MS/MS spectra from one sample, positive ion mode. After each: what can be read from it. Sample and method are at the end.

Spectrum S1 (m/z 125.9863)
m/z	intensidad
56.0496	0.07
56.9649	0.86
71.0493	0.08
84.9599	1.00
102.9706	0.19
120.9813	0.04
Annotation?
Probably not a sample metabolite as such: calcium adduct ion, CaC3H4NO2+. Eluted at 2.9 min.

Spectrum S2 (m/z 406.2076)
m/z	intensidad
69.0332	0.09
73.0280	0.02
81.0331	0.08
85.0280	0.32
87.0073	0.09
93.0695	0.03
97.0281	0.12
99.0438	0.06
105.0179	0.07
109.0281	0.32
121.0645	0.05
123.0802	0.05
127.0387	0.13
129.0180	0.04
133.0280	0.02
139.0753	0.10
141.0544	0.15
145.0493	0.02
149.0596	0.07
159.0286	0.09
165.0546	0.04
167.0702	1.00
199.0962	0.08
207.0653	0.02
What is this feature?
Likely formula C18H28O9 ([M+NH4]+, ion C18H32NO9+). Eluted at 2.9 min.
Fragment ions: 199.0962 C10H15O4+ | 167.0702 C9H11O3+ | 165.0546 C9H9O3+ | 159.0286 C6H7O5+ | 149.0596 C9H9O2+ | 141.0544 C7H9O3+ | 139.0753 C8H11O2+ | 127.0387 C6H7O3+ | 123.0802 C8H11O+ | 121.0645 C8H9O+ | 109.0281 C6H5O2+ | 105.0179 C3H5O4+ | 99.0438 C5H7O2+ | 97.0281 C5H5O2+ | 87.0073 C3H3O3+ | 85.0280 C4H5O2+ | 81.0331 C5H5O+ | 69.0332 C4H5O+

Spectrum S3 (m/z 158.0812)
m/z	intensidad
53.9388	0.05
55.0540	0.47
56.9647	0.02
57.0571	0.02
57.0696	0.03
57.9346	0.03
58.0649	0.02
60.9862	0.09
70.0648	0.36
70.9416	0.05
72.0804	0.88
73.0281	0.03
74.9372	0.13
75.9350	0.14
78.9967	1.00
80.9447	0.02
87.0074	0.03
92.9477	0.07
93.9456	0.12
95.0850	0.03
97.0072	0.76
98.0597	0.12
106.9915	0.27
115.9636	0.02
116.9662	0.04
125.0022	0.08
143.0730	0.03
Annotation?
Best ion formula, uncertain: C7H12NO3+. The call may need more than this one scan. Some main peaks are unassigned, so the spectrum may be mixed. Eluted at 2.9 min.

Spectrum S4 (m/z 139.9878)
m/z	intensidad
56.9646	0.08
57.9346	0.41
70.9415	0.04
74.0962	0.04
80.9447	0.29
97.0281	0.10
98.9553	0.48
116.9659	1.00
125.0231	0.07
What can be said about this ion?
Reads as inorganic or metal-containing ion. Eluted at 2.9 min.

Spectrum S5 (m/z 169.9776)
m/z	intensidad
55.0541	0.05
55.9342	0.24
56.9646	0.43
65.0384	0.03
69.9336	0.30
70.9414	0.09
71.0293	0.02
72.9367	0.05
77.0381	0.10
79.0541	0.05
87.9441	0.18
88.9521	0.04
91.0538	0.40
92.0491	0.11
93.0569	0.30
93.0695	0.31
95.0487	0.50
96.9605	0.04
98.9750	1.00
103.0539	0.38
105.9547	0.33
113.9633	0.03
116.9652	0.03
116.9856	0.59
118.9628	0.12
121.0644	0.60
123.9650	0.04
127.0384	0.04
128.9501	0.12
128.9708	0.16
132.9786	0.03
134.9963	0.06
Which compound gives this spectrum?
Reads as inorganic or metal-containing ion. Eluted at 2.9 min.

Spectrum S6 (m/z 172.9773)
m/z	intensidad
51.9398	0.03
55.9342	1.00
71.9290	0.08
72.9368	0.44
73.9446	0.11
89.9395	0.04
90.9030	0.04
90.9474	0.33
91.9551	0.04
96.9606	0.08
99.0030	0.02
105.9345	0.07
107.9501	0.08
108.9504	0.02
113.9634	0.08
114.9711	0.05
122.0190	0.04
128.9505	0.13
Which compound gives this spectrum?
Reads as inorganic or metal-containing ion. Eluted at 2.9 min.

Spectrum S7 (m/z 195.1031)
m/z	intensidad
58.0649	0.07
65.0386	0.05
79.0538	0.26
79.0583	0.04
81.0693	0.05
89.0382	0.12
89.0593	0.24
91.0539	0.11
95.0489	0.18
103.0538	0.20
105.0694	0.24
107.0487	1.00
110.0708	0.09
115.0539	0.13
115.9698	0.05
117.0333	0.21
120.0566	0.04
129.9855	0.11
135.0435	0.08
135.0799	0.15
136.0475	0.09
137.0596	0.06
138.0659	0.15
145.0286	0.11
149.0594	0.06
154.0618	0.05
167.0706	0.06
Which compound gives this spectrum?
Likely formula C11H14O3 ([M+H]+, ion C11H15O3+). Eluted at 2.8 min.
Fragment ions: 167.0706 C9H11O3+ loss of C2H4 | 149.0594 C9H9O2+ loss of C2H6O | 137.0596 C8H9O2+ loss of C3H6O | 135.0799 C9H11O+ loss of C2H4O2 | 135.0435 C8H7O2+ loss of C3H8O | 117.0333 C8H5O+ loss of C3H10O2 | 115.0539 C9H7+ loss of C2H8O3 | 107.0487 C7H7O+ loss of C4H8O2 | 105.0694 C8H9+ loss of C3H6O3 | 103.0538 C8H7+ loss of C3H8O3 | 95.0489 C6H7O+ loss of C5H8O2 | 91.0539 C7H7+ loss of C4H8O3 | 89.0382 C7H5+ loss of C4H10O3 | 81.0693 C6H9+ loss of C5H6O3 | 79.0538 C6H7+ loss of C5H8O3 | 65.0386 C5H5+ loss of C6H10O3

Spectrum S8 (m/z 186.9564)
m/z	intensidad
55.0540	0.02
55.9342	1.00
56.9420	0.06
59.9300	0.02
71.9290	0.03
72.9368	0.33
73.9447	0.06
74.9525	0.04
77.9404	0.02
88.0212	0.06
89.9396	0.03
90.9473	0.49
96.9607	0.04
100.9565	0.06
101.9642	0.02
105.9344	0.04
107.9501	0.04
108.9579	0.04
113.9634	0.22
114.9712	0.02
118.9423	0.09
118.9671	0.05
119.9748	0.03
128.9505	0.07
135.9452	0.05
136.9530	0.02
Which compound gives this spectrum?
Reads as inorganic or metal-containing ion. Eluted at 2.9 min.

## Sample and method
Sample origin: Piper nigrum
Preparation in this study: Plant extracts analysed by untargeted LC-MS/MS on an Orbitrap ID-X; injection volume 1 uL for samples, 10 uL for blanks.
Sample metadata: method: Orbitrap ID-X, LC-MS/MS
Data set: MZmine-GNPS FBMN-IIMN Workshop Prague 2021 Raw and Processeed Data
Tags: Workshop, Test-Data, Non-targeted LC-MS/MS, Pepper
